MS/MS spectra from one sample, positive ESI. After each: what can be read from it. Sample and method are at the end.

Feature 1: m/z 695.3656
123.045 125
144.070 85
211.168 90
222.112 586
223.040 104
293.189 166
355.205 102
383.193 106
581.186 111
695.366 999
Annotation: Tentative composition C37H51N4O9+. A better scan would help confirm this. (p = 0.73). tR 2.6 min.
Assigned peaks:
  m/z 695.366 C37H51N4O9+ precursor
  m/z 383.193 C17H27N4O6+
  m/z 355.205 C26H27O+
  m/z 293.189 C21H25O+
  m/z 222.112 C12H16NO3+
  m/z 211.168 C13H23O2+
Ranked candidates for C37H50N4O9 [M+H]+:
  NCCCN(CCCCN(CCCNC(=O)CCc1ccc(O)c(O)c1)C(=O)CCc1ccc(O)c(O)c1)C(=O)CCc1ccc(O)c(O)c1 18%
  O=C(CCc1ccc(O)c(O)c1)NCCCNCCCCN(CCCNC(=O)CCc1ccc(O)c(O)c1)C(=O)CCc1ccc(O)c(O)c1 (in silico) 7%
  other 75%

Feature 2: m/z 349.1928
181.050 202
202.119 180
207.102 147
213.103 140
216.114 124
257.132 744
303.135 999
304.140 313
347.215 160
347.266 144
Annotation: Not annotated. tR 3.5 min.

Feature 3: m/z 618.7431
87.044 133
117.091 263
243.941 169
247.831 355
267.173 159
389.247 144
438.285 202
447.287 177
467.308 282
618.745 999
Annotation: By mass alone: 117.091 C6H13O2+, 87.044 C4H7O2+. tR 9.5 min.

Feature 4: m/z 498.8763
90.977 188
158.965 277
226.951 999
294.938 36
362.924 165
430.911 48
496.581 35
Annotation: Likely inorganic or metal-containing ion. (p = 0.80). tR 11.0 min.

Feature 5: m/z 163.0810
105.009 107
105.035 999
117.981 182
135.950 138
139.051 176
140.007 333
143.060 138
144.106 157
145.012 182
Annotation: Not annotated. tR 13.0 min.

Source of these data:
Species: Homo sapiens
Instrument: maXis
Preparation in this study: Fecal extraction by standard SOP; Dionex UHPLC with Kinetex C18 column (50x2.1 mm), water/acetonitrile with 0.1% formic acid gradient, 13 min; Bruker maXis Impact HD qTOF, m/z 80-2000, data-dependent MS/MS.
Material: feces
Data set: Danone fermentation study
Repository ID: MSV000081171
